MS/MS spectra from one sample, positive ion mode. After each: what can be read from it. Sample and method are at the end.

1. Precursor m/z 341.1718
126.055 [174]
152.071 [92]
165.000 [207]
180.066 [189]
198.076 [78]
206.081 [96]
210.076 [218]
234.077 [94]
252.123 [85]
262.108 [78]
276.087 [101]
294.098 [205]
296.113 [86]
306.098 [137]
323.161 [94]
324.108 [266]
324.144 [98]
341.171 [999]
C16H25N2O6+; most likely C16H24N2O6 as [M+H]+. No structure assigned. This scan alone may not settle the call. RT 1.8 min.
Peak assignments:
  m/z 341.171 C16H25N2O6+ precursor
  m/z 324.144 C16H22NO6+ (NH3 lost)
  m/z 323.161 C16H23N2O5+ (H2O lost)
  m/z 296.113 C14H18NO6+ (C2H7N lost)
  m/z 262.108 C14H16NO4+ (C2H9NO2 lost)
  m/z 252.123 C13H18NO4+ (C3H7NO2 lost)
  m/z 210.076 C10H12NO4+
  m/z 206.081 C11H12NO3+
  m/z 198.076 C9H12NO4+
  m/z 180.066 C9H10NO3+
  m/z 152.071 C8H10NO2+
Possible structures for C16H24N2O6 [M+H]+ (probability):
  Miridesap, O=C(O)C1CCCN1C(=O)CCCCC(=O)N1CCCC1C(=O)O (10%)
  other (90%)

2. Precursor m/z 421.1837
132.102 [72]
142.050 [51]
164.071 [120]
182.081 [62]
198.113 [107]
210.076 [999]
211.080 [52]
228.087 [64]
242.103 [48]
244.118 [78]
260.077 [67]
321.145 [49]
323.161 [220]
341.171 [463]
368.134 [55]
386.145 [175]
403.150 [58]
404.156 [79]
By mass alone: 142.050 C6H8NO3+, 132.102 C6H14NO2+. RT 1.8 min.

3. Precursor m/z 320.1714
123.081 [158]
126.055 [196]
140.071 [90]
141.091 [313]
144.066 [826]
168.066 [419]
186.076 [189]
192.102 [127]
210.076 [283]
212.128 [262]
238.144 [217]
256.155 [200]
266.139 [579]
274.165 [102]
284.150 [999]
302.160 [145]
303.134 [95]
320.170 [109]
Best ion formula, uncertain: C14H26NO7+. RT 1.8 min.
Peak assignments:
  m/z 320.170 C14H26NO7+ precursor
  m/z 302.160 C14H24NO6+ (H2O lost)
  m/z 284.150 C14H22NO5+ (2 H2O lost)
  m/z 274.165 C13H24NO5+ (CH2O2 lost)
  m/z 266.139 C14H20NO4+ (3 H2O lost)
  m/z 256.155 C13H22NO4+ (CH2O2 + H2O lost)
  m/z 238.144 C13H20NO3+ (CH6O4 lost)
  m/z 212.128 C11H18NO3+
  m/z 192.102 C11H14NO2+
  m/z 186.076 C8H12NO4+
  m/z 168.066 C8H10NO3+
  m/z 144.066 C6H10NO3+
  m/z 141.091 C8H13O2+
  m/z 140.071 C7H10NO2+
  m/z 123.081 C8H11O+

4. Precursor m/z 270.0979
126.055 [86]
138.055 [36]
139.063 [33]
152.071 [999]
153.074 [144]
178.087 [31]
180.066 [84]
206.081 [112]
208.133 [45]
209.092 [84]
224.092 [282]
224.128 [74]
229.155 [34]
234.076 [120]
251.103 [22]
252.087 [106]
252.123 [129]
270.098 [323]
C12H16NO6+; most likely C12H15NO6 as [M+H]+. No structure assigned. RT 1.9 min.
Peak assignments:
  m/z 270.098 C12H16NO6+ precursor
  m/z 252.087 C12H14NO5+ (H2O lost)
  m/z 234.076 C12H12NO4+ (2 H2O lost)
  m/z 224.092 C11H14NO4+ (CH2O2 lost)
  m/z 206.081 C11H12NO3+ (CH2O2 + H2O lost)
  m/z 180.066 C9H10NO3+ (C3H6O3 lost)
  m/z 152.071 C8H10NO2+

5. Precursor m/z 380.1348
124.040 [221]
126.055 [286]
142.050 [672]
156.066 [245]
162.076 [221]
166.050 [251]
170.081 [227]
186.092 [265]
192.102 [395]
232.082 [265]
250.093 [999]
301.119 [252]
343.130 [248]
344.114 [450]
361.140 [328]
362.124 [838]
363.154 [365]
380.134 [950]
Best ion formula, uncertain: C18H22NO8+. RT 1.9 min.
Peak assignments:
  m/z 380.134 C18H22NO8+ precursor
  m/z 362.124 C18H20NO7+ (H2O lost)
  m/z 344.114 C18H18NO6+ (2 H2O lost)
  m/z 250.093 C9H16NO7+
  m/z 232.082 C9H14NO6+
  m/z 192.102 C11H14NO2+
  m/z 186.092 C12H12NO+
  m/z 170.081 C8H12NO3+
  m/z 166.050 C8H8NO3+
  m/z 162.076 C6H12NO4+
  m/z 156.066 C7H10NO3+
  m/z 142.050 C6H8NO3+
  m/z 124.040 C6H6NO2+

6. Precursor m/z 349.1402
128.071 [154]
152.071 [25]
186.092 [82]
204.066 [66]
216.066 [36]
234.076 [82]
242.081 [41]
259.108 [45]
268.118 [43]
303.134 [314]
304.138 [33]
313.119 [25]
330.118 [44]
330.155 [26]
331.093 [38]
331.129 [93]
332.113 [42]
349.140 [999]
Best ion formula, uncertain: C17H21N2O6+. RT 2.0 min.
Peak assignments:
  m/z 349.140 C17H21N2O6+ precursor
  m/z 332.113 C17H18NO6+ (NH3 lost)
  m/z 331.129 C17H19N2O5+ (H2O lost)
  m/z 313.119 C17H17N2O4+ (2 H2O lost)
  m/z 303.134 C16H19N2O4+ (CH2O2 lost)
  m/z 268.118 C13H18NO5+ (C4H3NO lost)
  m/z 259.108 C14H15N2O3+ (C3H6O3 lost)
  m/z 242.081 C14H12NO3+
  m/z 234.076 C12H12NO4+
  m/z 216.066 C12H10NO3+
  m/z 204.066 C11H10NO3+
  m/z 186.092 C12H12NO+
  m/z 152.071 C8H10NO2+
  m/z 128.071 C6H10NO2+
Possible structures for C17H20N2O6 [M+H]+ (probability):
  COc1cc2c(cc1OC)CN1C(=O)N(CCCC(=O)O)C(=O)C1C2 (19%)
  other (81%)

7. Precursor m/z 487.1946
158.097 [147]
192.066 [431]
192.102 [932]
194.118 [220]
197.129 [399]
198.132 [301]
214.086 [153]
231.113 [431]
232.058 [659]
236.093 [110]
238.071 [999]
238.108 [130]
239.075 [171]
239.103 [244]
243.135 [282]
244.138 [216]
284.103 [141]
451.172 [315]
By mass alone: 158.097 C11H12N+. RT 2.0 min.

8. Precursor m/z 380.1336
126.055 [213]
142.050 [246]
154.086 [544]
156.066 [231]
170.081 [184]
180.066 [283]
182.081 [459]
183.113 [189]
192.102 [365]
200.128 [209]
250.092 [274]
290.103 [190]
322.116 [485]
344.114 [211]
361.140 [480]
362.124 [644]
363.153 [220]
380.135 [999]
Best ion formula, uncertain: C18H22NO8+. RT 2.0 min.
Peak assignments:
  m/z 380.135 C18H22NO8+ precursor
  m/z 362.124 C18H20NO7+ (H2O lost)
  m/z 344.114 C18H18NO6+ (2 H2O lost)
  m/z 290.103 C15H16NO5+ (C3H6O3 lost)
  m/z 250.092 C9H16NO7+
  m/z 200.128 C10H18NO3+
  m/z 192.102 C11H14NO2+
  m/z 182.081 C9H12NO3+
  m/z 180.066 C9H10NO3+
  m/z 170.081 C8H12NO3+
  m/z 156.066 C7H10NO3+
  m/z 154.086 C8H12NO2+
  m/z 142.050 C6H8NO3+

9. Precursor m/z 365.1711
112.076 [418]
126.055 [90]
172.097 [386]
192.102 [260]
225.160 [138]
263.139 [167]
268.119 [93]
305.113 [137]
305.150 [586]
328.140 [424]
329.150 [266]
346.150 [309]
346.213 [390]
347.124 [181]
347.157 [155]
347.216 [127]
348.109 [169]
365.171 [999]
Best ion formula, uncertain: C18H25N2O6+. RT 2.0 min.
Peak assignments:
  m/z 365.171 C18H25N2O6+ precursor
  m/z 329.150 C18H21N2O4+ (2 H2O lost)
  m/z 305.150 C16H21N2O4+ (C2H4O2 lost)
  m/z 305.113 C15H17N2O5+ (C3H8O lost)
  m/z 268.119 C13H18NO5+ (C5H7NO lost)
  m/z 263.139 C14H19N2O3+
  m/z 225.160 C12H21N2O2+
  m/z 192.102 C11H14NO2+
  m/z 172.097 C8H14NO3+
  m/z 112.076 C6H10NO+

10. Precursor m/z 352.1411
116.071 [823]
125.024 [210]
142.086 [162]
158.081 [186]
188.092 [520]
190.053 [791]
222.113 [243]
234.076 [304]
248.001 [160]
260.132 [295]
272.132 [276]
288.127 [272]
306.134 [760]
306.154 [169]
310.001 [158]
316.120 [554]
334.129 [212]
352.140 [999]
Mass differences fit 2 H2O to 316.120. By mass alone: 158.081 C7H12NO3+, 142.086 C7H12NO2+, 125.024 C6H5O3+, 116.071 C5H10NO2+. RT 2.1 min.

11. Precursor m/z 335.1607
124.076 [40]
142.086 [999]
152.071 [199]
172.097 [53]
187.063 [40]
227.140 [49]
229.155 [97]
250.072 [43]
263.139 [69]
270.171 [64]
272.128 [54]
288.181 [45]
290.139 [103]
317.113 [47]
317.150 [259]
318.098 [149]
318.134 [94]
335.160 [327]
C17H23N2O5+; most likely C17H22N2O5 as [M+H]+. No structure assigned. RT 2.1 min.
Peak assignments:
  m/z 335.160 C17H23N2O5+ precursor
  m/z 318.134 C17H20NO5+ (NH3 lost)
  m/z 317.150 C17H21N2O4+ (H2O lost)
  m/z 290.139 C16H20NO4+ (CH3NO lost)
  m/z 272.128 C16H18NO3+ (CH5NO2 lost)
  m/z 263.139 C14H19N2O3+ (C3H4O2 lost)
  m/z 250.072 C12H12NO5+ (C5H11N lost)
  m/z 227.140 C11H19N2O3+
  m/z 172.097 C8H14NO3+
  m/z 152.071 C8H10NO2+
  m/z 142.086 C7H12NO2+
  m/z 124.076 C7H10NO+

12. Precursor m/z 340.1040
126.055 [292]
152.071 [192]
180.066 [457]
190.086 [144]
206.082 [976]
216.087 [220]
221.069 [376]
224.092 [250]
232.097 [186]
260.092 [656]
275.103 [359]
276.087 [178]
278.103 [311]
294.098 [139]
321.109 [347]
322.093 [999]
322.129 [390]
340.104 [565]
C15H18NO8+; most likely C15H17NO8 as [M+H]+. No structure assigned. RT 2.1 min.
Peak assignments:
  m/z 340.104 C15H18NO8+ precursor
  m/z 322.093 C15H16NO7+ (H2O lost)
  m/z 294.098 C14H16NO6+ (CH2O2 lost)
  m/z 278.103 C14H16NO5+ (CH2O3 lost)
  m/z 276.087 C14H14NO5+ (CH2O2 + H2O lost)
  m/z 260.092 C14H14NO4+ (CH4O4 lost)
  m/z 232.097 C13H14NO3+
  m/z 224.092 C11H14NO4+
  m/z 221.069 C11H11NO4+•
  m/z 216.087 C9H14NO5+
  m/z 206.082 C11H12NO3+
  m/z 190.086 C11H12NO2+
  m/z 180.066 C9H10NO3+
  m/z 152.071 C8H10NO2+

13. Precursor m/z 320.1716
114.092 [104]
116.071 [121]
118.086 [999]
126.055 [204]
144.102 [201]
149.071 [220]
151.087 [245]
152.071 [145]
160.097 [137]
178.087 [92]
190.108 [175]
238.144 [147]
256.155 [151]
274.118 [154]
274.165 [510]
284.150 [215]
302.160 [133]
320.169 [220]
Tentative formulas, best first: C14H26NO7+ 0.48. Mass differences fit H2O to 302.160, 2 H2O to 284.150, CH2O2 to 274.165, CH2O2 + H2O to 256.155. By mass alone: 160.097 C7H14NO3+, 151.087 C8H11N2O+, 144.102 C7H14NO2+, 118.086 C5H12NO2+, 116.071 C5H10NO2+, 114.092 C6H12NO+. RT 2.1 min.

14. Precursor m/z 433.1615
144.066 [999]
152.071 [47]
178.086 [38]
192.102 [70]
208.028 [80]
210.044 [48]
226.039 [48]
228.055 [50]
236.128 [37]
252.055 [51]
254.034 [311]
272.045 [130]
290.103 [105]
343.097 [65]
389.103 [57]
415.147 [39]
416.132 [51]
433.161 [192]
Best ion formula, uncertain: C16H30N2NaO8S+. This ion alone may not settle the call. RT 2.1 min.
Peak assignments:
  m/z 433.161 C16H30N2NaO8S+ precursor
  m/z 290.103 C10H21NNaO5S+
  m/z 272.045 C7H14NO8S+
  m/z 254.034 C7H12NO7S+
  m/z 252.055 C8H14NO6S+
  m/z 192.102 C11H14NO2+
  m/z 152.071 C8H10NO2+
  m/z 144.066 C6H10NO3+

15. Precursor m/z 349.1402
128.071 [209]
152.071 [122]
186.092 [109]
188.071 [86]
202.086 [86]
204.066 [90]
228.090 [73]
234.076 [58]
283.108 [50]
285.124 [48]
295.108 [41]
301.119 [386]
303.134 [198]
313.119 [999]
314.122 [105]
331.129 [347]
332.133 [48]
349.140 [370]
C17H21N2O6+; most likely C17H20N2O6 as [M+H]+. No structure assigned. RT 2.1 min.
Peak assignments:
  m/z 349.140 C17H21N2O6+ precursor
  m/z 331.129 C17H19N2O5+ (H2O lost)
  m/z 313.119 C17H17N2O4+ (2 H2O lost)
  m/z 303.134 C16H19N2O4+ (CH2O2 lost)
  m/z 301.119 C16H17N2O4+ (CH4O2 lost)
  m/z 295.108 C17H15N2O3+ (3 H2O lost)
  m/z 285.124 C16H17N2O3+ (CH2O2 + H2O lost)
  m/z 283.108 C16H15N2O3+ (CH6O3 lost)
  m/z 234.076 C12H12NO4+
  m/z 204.066 C11H10NO3+
  m/z 202.086 C12H12NO2+
  m/z 188.071 C11H10NO2+
  m/z 186.092 C12H12NO+
  m/z 152.071 C8H10NO2+
  m/z 128.071 C6H10NO2+

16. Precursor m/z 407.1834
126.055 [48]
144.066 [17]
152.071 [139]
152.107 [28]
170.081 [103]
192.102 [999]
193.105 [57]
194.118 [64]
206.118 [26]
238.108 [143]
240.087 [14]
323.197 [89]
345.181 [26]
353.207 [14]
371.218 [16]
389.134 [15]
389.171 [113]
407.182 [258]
Best ion formula, uncertain: C20H27N2O7+. This scan alone may not settle the call. RT 2.2 min.
Peak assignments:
  m/z 407.182 C20H27N2O7+ precursor
  m/z 389.171 C20H25N2O6+ (H2O lost)
  m/z 323.197 C17H27N2O4+ (C3O3 lost)
  m/z 238.108 C12H16NO4+
  m/z 194.118 C11H16NO2+
  m/z 192.102 C11H14NO2+
  m/z 170.081 C8H12NO3+
  m/z 152.071 C8H10NO2+

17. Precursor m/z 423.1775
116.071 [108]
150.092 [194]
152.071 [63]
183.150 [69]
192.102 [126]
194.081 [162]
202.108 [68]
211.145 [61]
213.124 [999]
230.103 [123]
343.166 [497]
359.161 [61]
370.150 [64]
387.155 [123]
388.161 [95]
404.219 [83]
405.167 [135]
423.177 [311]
Tentative formulas, best first: C20H27N2O8+ 0.45. Mass differences fit H2O to 405.167, 2 H2O to 387.155. By mass alone: 152.071 C8H10NO2+, 150.092 C9H12NO+, 116.071 C5H10NO2+. RT 2.2 min.

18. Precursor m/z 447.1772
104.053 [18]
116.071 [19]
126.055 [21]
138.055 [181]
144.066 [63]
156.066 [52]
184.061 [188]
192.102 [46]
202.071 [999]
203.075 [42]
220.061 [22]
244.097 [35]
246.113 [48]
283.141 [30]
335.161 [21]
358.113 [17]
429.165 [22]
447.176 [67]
Tentative formulas, best first: C22H27N2O8+ 0.61. If right, neutral C22H26N2O8, [M+H]+. If C22H27N2O8+: main product ions: 246.113 C14H16NO3+, 202.071 C8H12NO5+, 192.102 C11H14NO2+, 184.061 C8H10NO4+, 156.066 C7H10NO3+, 144.066 C6H10NO3+, 138.055 C7H8NO2+. RT 2.3 min.

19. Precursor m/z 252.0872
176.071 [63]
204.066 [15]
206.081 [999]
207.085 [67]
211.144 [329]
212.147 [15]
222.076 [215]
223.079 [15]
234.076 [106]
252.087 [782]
Best ion formula, uncertain: C12H14NO5+. RT 2.3 min.
Peak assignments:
  m/z 252.087 C12H14NO5+ precursor
  m/z 234.076 C12H12NO4+ (H2O lost)
  m/z 222.076 C11H12NO4+ (CH2O lost)
  m/z 206.081 C11H12NO3+ (CH2O2 lost)
  m/z 176.071 C10H10NO2+ (C2H4O3 lost)

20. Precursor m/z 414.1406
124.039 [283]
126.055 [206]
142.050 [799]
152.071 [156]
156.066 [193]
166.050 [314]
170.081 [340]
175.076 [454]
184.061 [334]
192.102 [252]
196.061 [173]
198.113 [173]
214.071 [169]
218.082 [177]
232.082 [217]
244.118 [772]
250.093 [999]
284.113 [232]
Best ion formula, uncertain: C18H24NO10+. RT 2.3 min.
Peak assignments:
  m/z 284.113 C13H18NO6+
  m/z 250.093 C9H16NO7+
  m/z 244.118 C11H18NO5+
  m/z 232.082 C9H14NO6+
  m/z 218.082 C12H12NO3+
  m/z 214.071 C9H12NO5+
  m/z 198.113 C10H16NO3+
  m/z 196.061 C9H10NO4+
  m/z 192.102 C11H14NO2+
  m/z 184.061 C8H10NO4+
  m/z 175.076 C11H11O2+
  m/z 170.081 C8H12NO3+
  m/z 166.050 C8H8NO3+
  m/z 156.066 C7H10NO3+
  m/z 152.071 C8H10NO2+
  m/z 142.050 C6H8NO3+
  m/z 124.039 C6H6NO2+
Possible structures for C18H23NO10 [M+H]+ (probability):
  COC(=O)C1=CC2OC(C)=NC2C(C(OC(C)=O)C(COC(C)=O)OC(C)=O)O1 (45%)
  other (55%)

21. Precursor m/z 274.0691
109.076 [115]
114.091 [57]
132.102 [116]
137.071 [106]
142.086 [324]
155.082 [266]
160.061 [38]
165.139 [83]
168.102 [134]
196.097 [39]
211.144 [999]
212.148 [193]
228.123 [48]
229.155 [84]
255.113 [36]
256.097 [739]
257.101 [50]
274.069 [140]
Best ion formula, uncertain: C12H13NNaO5+. This ion alone may not settle the call. Much of the strong signal is not assigned to this ion. RT 2.3 min.

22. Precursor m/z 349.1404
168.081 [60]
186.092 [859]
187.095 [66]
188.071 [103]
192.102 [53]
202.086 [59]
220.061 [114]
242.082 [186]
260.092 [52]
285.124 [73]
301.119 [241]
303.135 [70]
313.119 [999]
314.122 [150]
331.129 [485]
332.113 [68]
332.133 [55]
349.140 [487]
C17H21N2O6+; most likely C17H20N2O6 as [M+H]+. No structure assigned. RT 2.4 min.
Peak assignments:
  m/z 349.140 C17H21N2O6+ precursor
  m/z 332.113 C17H18NO6+ (NH3 lost)
  m/z 331.129 C17H19N2O5+ (H2O lost)
  m/z 313.119 C17H17N2O4+ (2 H2O lost)
  m/z 303.135 C16H19N2O4+ (CH2O2 lost)
  m/z 301.119 C16H17N2O4+ (CH4O2 lost)
  m/z 285.124 C16H17N2O3+ (CH2O2 + H2O lost)
  m/z 260.092 C14H14NO4+ (C3H7NO2 lost)
  m/z 242.082 C14H12NO3+
  m/z 220.061 C11H10NO4+
  m/z 202.086 C12H12NO2+
  m/z 192.102 C11H14NO2+
  m/z 188.071 C11H10NO2+
  m/z 186.092 C12H12NO+
  m/z 168.081 C12H10N+

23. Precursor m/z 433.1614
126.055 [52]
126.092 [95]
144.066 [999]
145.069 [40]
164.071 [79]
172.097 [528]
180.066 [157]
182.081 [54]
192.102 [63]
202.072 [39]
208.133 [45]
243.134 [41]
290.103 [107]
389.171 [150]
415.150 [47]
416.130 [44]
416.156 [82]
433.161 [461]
Tentative formulas, best first: C21H25N2O8+ 0.84. If right, neutral C21H24N2O8, [M+H]+. If C21H25N2O8+: assigned ions: 415.150 C21H23N2O7+, 389.171 C20H25N2O6+, 290.103 C15H16NO5+, 243.134 C11H19N2O4+, 208.133 C12H18NO2+, 192.102 C11H14NO2+, 182.081 C9H12NO3+, 180.066 C9H10NO3+, 172.097 C8H14NO3+, 164.071 C9H10NO2+, 144.066 C6H10NO3+, 126.092 C7H12NO+. Mass differences fit CO2 to 389.171. RT 2.4 min.

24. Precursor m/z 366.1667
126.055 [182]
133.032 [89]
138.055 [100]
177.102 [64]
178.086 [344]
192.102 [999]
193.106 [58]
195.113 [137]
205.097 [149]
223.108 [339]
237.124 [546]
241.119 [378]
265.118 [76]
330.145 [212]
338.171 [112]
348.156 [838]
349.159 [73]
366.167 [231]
Best ion formula, uncertain: C17H24N3O6+. Class: Carboxylic acids and derivatives. RT 2.5 min.
Peak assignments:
  m/z 366.167 C17H24N3O6+ precursor
  m/z 348.156 C17H22N3O5+ (H2O lost)
  m/z 338.171 C16H24N3O5+ (CO lost)
  m/z 330.145 C17H20N3O4+ (2 H2O lost)
  m/z 265.118 C13H17N2O4+
  m/z 241.119 C11H17N2O4+
  m/z 237.124 C12H17N2O3+
  m/z 223.108 C11H15N2O3+
  m/z 205.097 C11H13N2O2+
  m/z 195.113 C10H15N2O2+
  m/z 192.102 C11H14NO2+
  m/z 178.086 C10H12NO2+
  m/z 177.102 C10H13N2O+
  m/z 138.055 C7H8NO2+

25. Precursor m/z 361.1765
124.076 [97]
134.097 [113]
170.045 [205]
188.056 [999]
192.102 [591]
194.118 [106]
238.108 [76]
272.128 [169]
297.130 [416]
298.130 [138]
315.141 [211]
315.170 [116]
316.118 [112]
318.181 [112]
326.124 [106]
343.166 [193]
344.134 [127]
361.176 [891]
Best ion formula, uncertain: C19H25N2O5+. RT 2.5 min.
Peak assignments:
  m/z 361.176 C19H25N2O5+ precursor
  m/z 343.166 C19H23N2O4+ (H2O lost)
  m/z 316.118 C17H18NO5+ (C2H7N lost)
  m/z 315.170 C18H23N2O3+ (CH2O2 lost)
  m/z 272.128 C16H18NO3+ (C3H7NO2 lost)
  m/z 238.108 C12H16NO4+
  m/z 194.118 C11H16NO2+
  m/z 192.102 C11H14NO2+
  m/z 188.056 C7H10NO5+
  m/z 170.045 C7H8NO4+
  m/z 134.097 C9H12N+
  m/z 124.076 C7H10NO+
Possible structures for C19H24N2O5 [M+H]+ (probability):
  CCOC(=O)C(=NO)C1=NC2(CCCC2)Cc2cc(OC)c(OC)cc21 (15%)
  other (85%)

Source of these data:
Species: Herbiconiux sp. YR403
MS platform: Q Exactive
Preparation in this study: Culture supernatant dried, extracted with methanol:water 1:1; reverse phase C18 LC-MS/MS on Q Exactive, positive electrospray ionization.
Sample: medium: R2A; extract: methanol-water (1:1); method: C18 reverse phase, positive mode, Q Exactive; material: culture supernatant; strain: Herbiconiux sp. YR403
Project: Populus trees 153 microbial isolates
